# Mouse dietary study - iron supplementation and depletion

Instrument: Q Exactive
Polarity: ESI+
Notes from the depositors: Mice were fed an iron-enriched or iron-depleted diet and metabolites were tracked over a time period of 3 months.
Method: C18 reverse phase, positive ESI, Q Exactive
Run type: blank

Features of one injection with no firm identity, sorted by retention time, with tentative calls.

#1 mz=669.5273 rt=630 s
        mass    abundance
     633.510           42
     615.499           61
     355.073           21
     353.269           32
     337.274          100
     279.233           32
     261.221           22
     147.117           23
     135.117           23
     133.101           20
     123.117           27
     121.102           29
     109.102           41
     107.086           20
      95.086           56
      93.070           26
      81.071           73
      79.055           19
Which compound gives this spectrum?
Ion formula probably C39H73O8+.
Annotated peaks: 633.510 C39H69O6+ (loss of 2 H2O); 615.499 C39H67O5+ (loss of 3 H2O); 353.269 C21H37O4+; 337.274 C21H37O3+; 279.233 C18H31O2+; 261.221 C18H29O+; 147.117 C11H15+; 135.117 C10H15+; 133.101 C10H13+; 123.117 C9H15+; 121.102 C9H13+; 109.102 C8H13+; 107.086 C8H11+; 95.086 C7H11+; 93.070 C7H9+; 81.071 C6H9+; 79.055 C6H7+

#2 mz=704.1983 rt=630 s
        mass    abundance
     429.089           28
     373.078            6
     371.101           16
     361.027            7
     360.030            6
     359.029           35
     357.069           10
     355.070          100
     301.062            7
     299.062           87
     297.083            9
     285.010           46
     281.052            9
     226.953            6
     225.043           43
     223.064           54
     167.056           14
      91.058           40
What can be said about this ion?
Likely siloxane background ion. Confidence 0.95.

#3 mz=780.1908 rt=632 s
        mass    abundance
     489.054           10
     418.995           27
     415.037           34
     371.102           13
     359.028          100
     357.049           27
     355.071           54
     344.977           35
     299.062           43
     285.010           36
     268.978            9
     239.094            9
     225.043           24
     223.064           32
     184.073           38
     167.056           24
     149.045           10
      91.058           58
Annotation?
Likely siloxane background ion. Confidence 0.95.

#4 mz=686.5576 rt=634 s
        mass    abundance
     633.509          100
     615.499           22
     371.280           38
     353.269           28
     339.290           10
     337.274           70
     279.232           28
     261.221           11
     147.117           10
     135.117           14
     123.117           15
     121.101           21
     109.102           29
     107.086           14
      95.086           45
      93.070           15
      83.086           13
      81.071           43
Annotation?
Ion formula probably C39H76NO8+.
Annotated peaks: 633.509 C39H69O6+ (loss of 2 H2O + NH3); 615.499 C39H67O5+ (loss of H9NO3); 371.280 C21H39O5+; 353.269 C21H37O4+; 339.290 C21H39O3+; 337.274 C21H37O3+; 279.232 C18H31O2+; 261.221 C18H29O+; 147.117 C11H15+; 135.117 C10H15+; 123.117 C9H15+; 121.101 C9H13+; 109.102 C8H13+; 107.086 C8H11+; 95.086 C7H11+; 93.070 C7H9+; 83.086 C6H11+; 81.071 C6H9+

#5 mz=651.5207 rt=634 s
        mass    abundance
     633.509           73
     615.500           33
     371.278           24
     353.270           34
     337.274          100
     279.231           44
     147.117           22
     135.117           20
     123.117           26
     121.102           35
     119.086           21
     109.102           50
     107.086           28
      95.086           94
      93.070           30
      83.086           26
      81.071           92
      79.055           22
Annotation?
Ion formula probably C39H71O7+.
Annotated peaks: 633.509 C39H69O6+ (loss of H2O); 615.500 C39H67O5+ (loss of 2 H2O); 353.270 C21H37O4+; 337.274 C21H37O3+; 147.117 C11H15+; 135.117 C10H15+; 123.117 C9H15+; 121.102 C9H13+; 119.086 C9H11+; 109.102 C8H13+; 107.086 C8H11+; 95.086 C7H11+; 93.070 C7H9+; 83.086 C6H11+; 81.071 C6H9+; 79.055 C6H7+

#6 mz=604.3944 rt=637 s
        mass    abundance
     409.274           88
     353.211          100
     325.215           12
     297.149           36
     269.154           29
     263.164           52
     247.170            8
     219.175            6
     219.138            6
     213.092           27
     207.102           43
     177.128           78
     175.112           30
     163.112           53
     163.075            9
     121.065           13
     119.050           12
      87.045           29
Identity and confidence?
Small ions: 121.065 C8H9O+, 87.045 C4H7O2+.

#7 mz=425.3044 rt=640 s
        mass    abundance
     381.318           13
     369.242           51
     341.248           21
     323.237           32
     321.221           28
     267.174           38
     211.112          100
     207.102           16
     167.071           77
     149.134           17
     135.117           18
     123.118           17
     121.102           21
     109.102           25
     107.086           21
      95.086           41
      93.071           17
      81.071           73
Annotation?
Ion C28H41O3+, likely [M+H]+ of C28H40O3; structure open. Likely class: Prenol lipids. A better scan would help confirm this. Confidence 0.77.
Structure candidates for C28H40O3 [M+H]+, most likely first: COC1=CC(=O)C(C)=C(CC=C(C)CCC=C(C)CCC=C(C)CCC=C(C)C)C1=O 36%; COC1=CC(=O)C(CC=C(C)CCC=C(C)CCC=C(C)CCC=C(C)C)=C(C)C1=O (in silico) 3%; not listed 61%
Annotated peaks: 381.318 C27H41O+ (loss of CO2); 369.242 C24H33O3+ (loss of C4H8); 341.248 C23H33O2+ (loss of C5H8O); 323.237 C23H31O+ (loss of C5H10O2); 211.112 C15H15O+; 207.102 C12H15O3+; 167.071 C9H11O3+; 149.134 C11H17+; 135.117 C10H15+; 123.118 C9H15+; 121.102 C9H13+; 109.102 C8H13+; 107.086 C8H11+; 95.086 C7H11+; 93.071 C7H9+; 81.071 C6H9+

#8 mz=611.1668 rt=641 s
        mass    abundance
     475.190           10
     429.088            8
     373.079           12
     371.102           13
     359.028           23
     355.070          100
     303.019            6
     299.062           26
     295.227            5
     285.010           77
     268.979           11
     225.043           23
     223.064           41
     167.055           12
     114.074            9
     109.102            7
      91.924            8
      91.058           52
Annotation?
Likely siloxane background ion. Confidence 0.95.

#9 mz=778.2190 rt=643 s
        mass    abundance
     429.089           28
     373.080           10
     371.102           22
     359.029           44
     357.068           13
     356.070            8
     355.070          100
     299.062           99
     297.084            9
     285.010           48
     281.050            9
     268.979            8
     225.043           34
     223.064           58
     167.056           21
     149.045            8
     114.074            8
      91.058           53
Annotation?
Likely siloxane background ion. Confidence 0.95.

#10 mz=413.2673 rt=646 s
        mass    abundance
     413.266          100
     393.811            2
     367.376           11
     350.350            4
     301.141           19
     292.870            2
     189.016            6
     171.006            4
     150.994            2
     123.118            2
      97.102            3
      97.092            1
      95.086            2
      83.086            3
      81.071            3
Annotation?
Tentatively Dioctyl Phthalate, CCCCCCCCOC(=O)c1ccccc1C(=O)OCCCCCCCC or a related isomer (C24H38O4, [M+Na]+). Likely class: Benzene and substituted derivatives. Confidence 0.55.
Structure candidates for C24H38O4 [M+Na]+, most likely first: Dioctyl Phthalate, CCCCCCCCOC(=O)c1ccccc1C(=O)OCCCCCCCC 33%; Diisooctyl phthalate, CC(C)CCCCCOC(=O)c1ccccc1C(=O)OCCCCCC(C)C 7%; CCCCCCC(C)OC(=O)c1ccccc1C(=O)OC(C)CCCCCC 4%; not listed 56%
Annotated peaks: 413.266 C24H38NaO4+ precursor; 301.141 C16H22NaO4+ (loss of C8H16); 189.016 C8H6NaO4+; 123.118 C9H15+; 97.102 C7H13+; 95.086 C7H11+; 83.086 C6H11+; 81.071 C6H9+

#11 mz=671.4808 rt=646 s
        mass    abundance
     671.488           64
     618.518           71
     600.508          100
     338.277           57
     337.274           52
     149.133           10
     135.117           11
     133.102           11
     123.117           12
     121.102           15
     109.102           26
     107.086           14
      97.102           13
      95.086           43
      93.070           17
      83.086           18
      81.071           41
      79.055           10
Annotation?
Small ions: 149.133 C11H17+, 135.117 C10H15+, 133.102 C10H13+, 123.117 C9H15+, 121.102 C9H13+, 109.102 C8H13+, 107.086 C8H11+, 97.102 C7H13+, 95.086 C7H11+, 93.070 C7H9+, 83.086 C6H11+, 81.071 C6H9+, 79.055 C6H7+.

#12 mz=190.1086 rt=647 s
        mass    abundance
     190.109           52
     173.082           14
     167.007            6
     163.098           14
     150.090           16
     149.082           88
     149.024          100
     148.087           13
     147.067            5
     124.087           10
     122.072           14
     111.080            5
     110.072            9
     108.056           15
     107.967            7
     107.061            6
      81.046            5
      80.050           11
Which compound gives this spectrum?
Composition C9H12N5+; not identified further. Confidence 0.93.
Annotated peaks: 190.109 C9H12N5+ precursor; 173.082 C9H9N4+ (loss of NH3); 163.098 C8H11N4+ (loss of HCN); 150.090 C7H10N4+•; 149.082 C7H9N4+ (loss of C2H3N); 148.087 C8H10N3+ (loss of CH2N2); 147.067 C7H7N4+ (loss of C2H5N); 124.087 C6H10N3+ (loss of C3H2N2); 122.072 C6H8N3+ (loss of C3H4N2); 110.072 C5H8N3+ (loss of C4H4N2); 108.056 C5H6N3+ (loss of C4H6N2); 107.061 C6H7N2+ (loss of C3H5N3); 81.046 C4H5N2+ (loss of C5H7N3); 80.050 C5H6N+ (loss of C4H6N4)

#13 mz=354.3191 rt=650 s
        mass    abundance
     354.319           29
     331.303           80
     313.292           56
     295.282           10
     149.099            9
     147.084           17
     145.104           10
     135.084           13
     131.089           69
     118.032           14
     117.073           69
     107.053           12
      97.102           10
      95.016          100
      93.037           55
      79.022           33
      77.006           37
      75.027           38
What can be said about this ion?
Small ions: 97.102 C7H13+.

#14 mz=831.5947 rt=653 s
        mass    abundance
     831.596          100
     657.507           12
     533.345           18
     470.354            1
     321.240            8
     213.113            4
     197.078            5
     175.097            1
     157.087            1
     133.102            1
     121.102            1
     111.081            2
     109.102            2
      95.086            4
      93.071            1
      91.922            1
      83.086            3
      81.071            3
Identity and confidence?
Small ions: 157.087 C8H13O3+, 133.102 C10H13+, 121.102 C9H13+, 111.081 C7H11O+, 109.102 C8H13+, 95.086 C7H11+, 93.071 C7H9+, 83.086 C6H11+, 81.071 C6H9+.

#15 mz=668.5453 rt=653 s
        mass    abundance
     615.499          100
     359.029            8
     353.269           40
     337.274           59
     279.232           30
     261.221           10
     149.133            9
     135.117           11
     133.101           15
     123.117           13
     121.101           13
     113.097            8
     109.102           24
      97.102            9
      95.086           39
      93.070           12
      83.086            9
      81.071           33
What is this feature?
Ion formula probably C39H74NO7+.
Annotated peaks: 615.499 C39H67O5+ (loss of 2 H2O + NH3); 353.269 C21H37O4+; 337.274 C21H37O3+; 279.232 C18H31O2+; 261.221 C18H29O+; 149.133 C11H17+; 135.117 C10H15+; 133.101 C10H13+; 123.117 C9H15+; 121.101 C9H13+; 113.097 C7H13O+; 109.102 C8H13+; 97.102 C7H13+; 95.086 C7H11+; 93.070 C7H9+; 83.086 C6H11+; 81.071 C6H9+

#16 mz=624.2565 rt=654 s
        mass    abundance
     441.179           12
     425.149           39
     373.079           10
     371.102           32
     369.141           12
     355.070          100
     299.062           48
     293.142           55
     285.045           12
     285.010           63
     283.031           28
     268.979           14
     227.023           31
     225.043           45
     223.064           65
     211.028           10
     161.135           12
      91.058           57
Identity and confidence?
Likely siloxane background ion. Confidence 0.95.

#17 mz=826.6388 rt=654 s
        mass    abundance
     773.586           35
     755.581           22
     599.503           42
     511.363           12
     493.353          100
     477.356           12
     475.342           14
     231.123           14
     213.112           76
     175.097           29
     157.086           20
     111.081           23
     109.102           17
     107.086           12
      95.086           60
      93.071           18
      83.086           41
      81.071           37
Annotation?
Small ions: 111.081 C7H11O+, 109.102 C8H13+, 107.086 C8H11+, 95.086 C7H11+, 93.071 C7H9+, 83.086 C6H11+, 81.071 C6H9+.

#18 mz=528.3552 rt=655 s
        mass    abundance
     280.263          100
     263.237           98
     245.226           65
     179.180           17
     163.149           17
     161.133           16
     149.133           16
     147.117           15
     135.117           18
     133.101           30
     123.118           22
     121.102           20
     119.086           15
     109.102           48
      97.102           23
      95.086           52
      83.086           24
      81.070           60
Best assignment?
Small ions: 163.149 C12H19+, 161.133 C12H17+, 149.133 C11H17+, 147.117 C11H15+, 135.117 C10H15+, 133.101 C10H13+, 123.118 C9H15+, 121.102 C9H13+, 119.086 C9H11+, 109.102 C8H13+, 97.102 C7H13+, 95.086 C7H11+, 83.086 C6H11+, 81.070 C6H9+.

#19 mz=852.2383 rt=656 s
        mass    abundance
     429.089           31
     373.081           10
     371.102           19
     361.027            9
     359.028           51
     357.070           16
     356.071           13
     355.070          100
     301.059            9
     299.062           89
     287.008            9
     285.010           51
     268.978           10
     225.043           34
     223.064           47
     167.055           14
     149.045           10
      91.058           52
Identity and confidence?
Likely siloxane background ion. Confidence 0.95.

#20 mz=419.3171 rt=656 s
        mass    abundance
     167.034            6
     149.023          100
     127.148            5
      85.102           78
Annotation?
Tentatively Diisononyl phthalate, CC(C)CCCCCCOC(=O)c1ccccc1C(=O)OCCCCCCC(C)C or a related isomer (C26H42O4, [M+H]+). Likely class: Benzene and substituted derivatives. Confidence 0.52.
Structure candidates for C26H42O4 [M+H]+, most likely first: Diisononyl phthalate, CC(C)CCCCCCOC(=O)c1ccccc1C(=O)OCCCCCCC(C)C 52%; Bis(3,5,5-trimethylhexyl) phthalate, CC(CCOC(=O)c1ccccc1C(=O)OCCC(C)CC(C)(C)C)CC(C)(C)C 6%; Dinonyl phthalate, CCCCCCCCCOC(=O)c1ccccc1C(=O)OCCCCCCCCC 5%; not listed 37%
Annotated peaks: 167.034 C8H7O4+; 149.023 C8H5O3+; 127.148 C9H19+; 85.102 C6H13+

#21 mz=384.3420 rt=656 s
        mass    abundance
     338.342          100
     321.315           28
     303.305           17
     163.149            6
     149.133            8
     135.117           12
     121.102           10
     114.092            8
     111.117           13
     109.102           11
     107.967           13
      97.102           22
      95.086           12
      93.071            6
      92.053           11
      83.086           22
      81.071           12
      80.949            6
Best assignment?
Small ions: 163.149 C12H19+, 149.133 C11H17+, 135.117 C10H15+, 121.102 C9H13+, 114.092 C6H12NO+, 111.117 C8H15+, 109.102 C8H13+, 97.102 C7H13+, 95.086 C7H11+, 93.071 C7H9+, 83.086 C6H11+, 81.071 C6H9+.

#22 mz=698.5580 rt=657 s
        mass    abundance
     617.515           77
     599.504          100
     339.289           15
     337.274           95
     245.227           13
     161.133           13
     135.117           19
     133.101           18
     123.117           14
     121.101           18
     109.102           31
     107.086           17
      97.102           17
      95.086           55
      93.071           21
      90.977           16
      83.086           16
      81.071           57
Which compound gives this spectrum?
Ion formula probably C40H76NO8+. Confidence 0.57.
Annotated peaks: 617.515 C39H69O5+ (loss of CH7NO3); 599.504 C39H67O4+ (loss of CH9NO4); 337.274 C21H37O3+; 245.227 C18H29+; 161.133 C12H17+; 135.117 C10H15+; 133.101 C10H13+; 123.117 C9H15+; 121.101 C9H13+; 109.102 C8H13+; 107.086 C8H11+; 97.102 C7H13+; 95.086 C7H11+; 93.071 C7H9+; 83.086 C6H11+; 81.071 C6H9+

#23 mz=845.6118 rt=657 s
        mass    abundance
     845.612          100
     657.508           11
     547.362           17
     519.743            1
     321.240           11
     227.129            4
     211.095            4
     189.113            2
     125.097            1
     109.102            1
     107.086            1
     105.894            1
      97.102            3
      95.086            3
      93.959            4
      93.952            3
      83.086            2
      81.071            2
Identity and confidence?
Ion formula probably C48H86NaO10+.
Annotated peaks: 845.612 C48H86NaO10+ precursor; 657.508 C39H70NaO6+ (loss of C9H16O4); 547.362 C30H52NaO7+; 321.240 C18H34NaO3+; 227.129 C12H19O4+; 211.095 C9H16NaO4+; 189.113 C9H17O4+; 125.097 C8H13O+; 109.102 C8H13+; 107.086 C8H11+; 97.102 C7H13+; 95.086 C7H11+; 83.086 C6H11+; 81.071 C6H9+

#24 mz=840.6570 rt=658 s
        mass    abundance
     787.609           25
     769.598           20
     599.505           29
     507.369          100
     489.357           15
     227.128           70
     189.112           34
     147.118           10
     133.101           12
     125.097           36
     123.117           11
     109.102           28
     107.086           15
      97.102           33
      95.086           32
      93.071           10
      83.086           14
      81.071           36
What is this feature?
Ion formula probably C48H90NO10+.
Annotated peaks: 787.609 C48H83O8+ (loss of 2 H2O + NH3); 769.598 C48H81O7+ (loss of H9NO3); 507.369 C30H51O6+; 227.128 C12H19O4+; 189.112 C9H17O4+; 147.118 C11H15+; 133.101 C10H13+; 125.097 C8H13O+; 123.117 C9H15+; 109.102 C8H13+; 107.086 C8H11+; 97.102 C7H13+; 95.086 C7H11+; 93.071 C7H9+; 83.086 C6H11+; 81.071 C6H9+

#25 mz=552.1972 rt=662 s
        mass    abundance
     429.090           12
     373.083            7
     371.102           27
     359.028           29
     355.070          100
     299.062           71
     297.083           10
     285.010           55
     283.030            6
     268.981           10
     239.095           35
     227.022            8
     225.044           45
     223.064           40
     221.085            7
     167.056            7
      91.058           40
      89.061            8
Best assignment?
Likely siloxane background ion. Confidence 0.95.
